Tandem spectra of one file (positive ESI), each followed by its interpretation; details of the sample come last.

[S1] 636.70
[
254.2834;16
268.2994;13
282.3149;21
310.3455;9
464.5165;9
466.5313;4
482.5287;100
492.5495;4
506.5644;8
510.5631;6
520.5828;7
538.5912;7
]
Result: No confident formula. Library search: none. Retention 688 s.

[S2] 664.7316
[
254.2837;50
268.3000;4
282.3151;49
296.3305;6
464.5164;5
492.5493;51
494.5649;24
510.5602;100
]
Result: No confident formula. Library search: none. Retention 688 s.

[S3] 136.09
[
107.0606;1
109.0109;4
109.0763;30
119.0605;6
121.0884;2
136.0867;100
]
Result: No confident formula. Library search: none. Retention 690 s.

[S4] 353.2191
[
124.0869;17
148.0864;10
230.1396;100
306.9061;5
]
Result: Small ions: 148.0864 C8H10N3+, 124.0869 C6H10N3+. No confident formula. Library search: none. Retention 692 s.

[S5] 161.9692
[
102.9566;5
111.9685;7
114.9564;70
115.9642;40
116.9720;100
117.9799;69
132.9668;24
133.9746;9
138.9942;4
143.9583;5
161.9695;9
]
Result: Likely inorganic or metal-containing ion. Retention 693 s.

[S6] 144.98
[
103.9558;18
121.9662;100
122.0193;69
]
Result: Likely inorganic or metal-containing ion. Retention 695 s.

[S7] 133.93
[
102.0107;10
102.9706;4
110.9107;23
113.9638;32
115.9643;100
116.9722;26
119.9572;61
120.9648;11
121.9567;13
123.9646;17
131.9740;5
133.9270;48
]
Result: Likely inorganic or metal-containing ion. Retention 696 s.

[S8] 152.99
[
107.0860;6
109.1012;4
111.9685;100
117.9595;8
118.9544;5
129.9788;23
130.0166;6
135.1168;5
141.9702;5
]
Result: Likely inorganic or metal-containing ion. Retention 698 s.

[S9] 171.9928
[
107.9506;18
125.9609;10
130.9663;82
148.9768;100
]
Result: Likely inorganic or metal-containing ion. Retention 702 s.

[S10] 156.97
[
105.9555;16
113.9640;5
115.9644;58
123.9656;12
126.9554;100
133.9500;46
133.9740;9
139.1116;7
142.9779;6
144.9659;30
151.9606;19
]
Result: Likely inorganic or metal-containing ion. Retention 702 s.

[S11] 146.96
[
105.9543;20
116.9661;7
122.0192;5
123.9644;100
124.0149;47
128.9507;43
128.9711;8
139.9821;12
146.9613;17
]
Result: Likely inorganic or metal-containing ion. Retention 705 s.

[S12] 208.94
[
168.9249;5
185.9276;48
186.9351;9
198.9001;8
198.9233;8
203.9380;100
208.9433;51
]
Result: Likely inorganic or metal-containing ion. Retention 705 s.

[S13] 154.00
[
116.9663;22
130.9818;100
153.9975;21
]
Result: Likely inorganic or metal-containing ion. Retention 709 s.

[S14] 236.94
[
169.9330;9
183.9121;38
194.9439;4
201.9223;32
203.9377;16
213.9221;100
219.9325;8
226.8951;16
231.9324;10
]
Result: Likely inorganic or metal-containing ion. Retention 712 s.

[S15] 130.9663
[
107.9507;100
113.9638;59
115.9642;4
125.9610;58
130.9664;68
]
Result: Likely inorganic or metal-containing ion. Retention 714 s.

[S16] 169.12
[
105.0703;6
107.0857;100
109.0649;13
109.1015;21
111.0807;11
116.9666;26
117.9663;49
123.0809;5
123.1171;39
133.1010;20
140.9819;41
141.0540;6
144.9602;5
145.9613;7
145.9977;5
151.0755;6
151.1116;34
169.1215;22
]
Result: Small ions: 111.0807 C7H11O+, 109.0649 C7H9O+. No confident formula. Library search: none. Retention 717 s.

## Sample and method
Listed for the study as a whole: Homo sapiens, Felis catus
Mass spectrometer: qExactive
Study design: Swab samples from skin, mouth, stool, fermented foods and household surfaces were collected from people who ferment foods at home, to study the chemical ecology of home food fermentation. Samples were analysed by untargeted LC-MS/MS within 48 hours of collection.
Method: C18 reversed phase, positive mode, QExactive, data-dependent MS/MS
Extract: 70% methanol swab extract
Study: Fermentation Festival Samples GNPS
Tags: Fermentation
Repository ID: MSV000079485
